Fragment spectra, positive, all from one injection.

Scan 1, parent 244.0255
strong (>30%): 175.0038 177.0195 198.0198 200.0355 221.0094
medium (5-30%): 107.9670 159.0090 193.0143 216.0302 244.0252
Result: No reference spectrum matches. Ranked ion formulas (unconfirmed): C7H11NNaO5S+ (69% of fragment height). Precursor loses CO to 216.0302, CO2 to 200.0355, CH2O2 to 198.0198. Energy setting: 25.

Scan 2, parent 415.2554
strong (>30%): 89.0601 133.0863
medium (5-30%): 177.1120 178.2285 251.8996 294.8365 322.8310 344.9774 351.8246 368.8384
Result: [M+H]+ of C18H38O10; best candidate, uncertain: Nonaethylene glycol, OCCOCCOCCOCCOCCOCCOCCOCCOCCO. This scan alone may not settle the call. Energy setting: 25.
Fragment ions: m/z 89.0601 C4H9O2+; m/z 133.0863 C6H13O3+; m/z 177.1120 C8H17O4+
Possible structures for C18H38O10 [M+H]+ (probability): 0.67 Nonaethylene glycol, OCCOCCOCCOCCOCCOCCOCCOCCOCCO; 0.33 other

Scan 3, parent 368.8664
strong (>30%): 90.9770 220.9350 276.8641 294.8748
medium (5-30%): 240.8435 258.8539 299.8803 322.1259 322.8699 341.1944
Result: Reads as inorganic or metal-containing ion. Energy setting: 25.

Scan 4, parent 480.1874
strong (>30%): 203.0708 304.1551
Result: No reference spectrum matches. Ranked ion formulas (unconfirmed): C23H30NO10+ (64% of fragment height). Top candidate: [M+NH4]+ of C23H26O10. If C23H30NO10+: fragments: 304.1551 C17H22NO4+, 203.0708 C12H11O3+. Precursor loses C6H8O6 to 304.1551. Energy setting: 25.

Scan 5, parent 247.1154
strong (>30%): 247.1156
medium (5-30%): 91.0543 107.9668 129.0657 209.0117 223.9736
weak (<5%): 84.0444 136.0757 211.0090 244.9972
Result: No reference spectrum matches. No confident formula. Small ions: 136.0757 C8H10NO+, 129.0657 C5H9N2O2+, 91.0543 C7H7+, 84.0444 C4H6NO+. Energy setting: 25.

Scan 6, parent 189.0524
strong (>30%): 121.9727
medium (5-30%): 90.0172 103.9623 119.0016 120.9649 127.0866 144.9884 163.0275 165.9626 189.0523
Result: Reads as inorganic or metal-containing ion. This scan alone may not settle the call. Energy setting: 25.

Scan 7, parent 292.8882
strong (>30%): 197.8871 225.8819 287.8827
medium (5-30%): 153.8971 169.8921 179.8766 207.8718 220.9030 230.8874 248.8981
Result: Reads as inorganic or metal-containing ion. Energy setting: 25.

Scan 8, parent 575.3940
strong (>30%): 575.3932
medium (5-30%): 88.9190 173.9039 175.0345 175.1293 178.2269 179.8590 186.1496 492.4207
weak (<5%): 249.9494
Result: Best ion formula, uncertain: C29H60KO8+. Another ion of the same compound would help confirm this. Energy setting: 20.

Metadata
Species named by the depositors: Homo sapiens
Title: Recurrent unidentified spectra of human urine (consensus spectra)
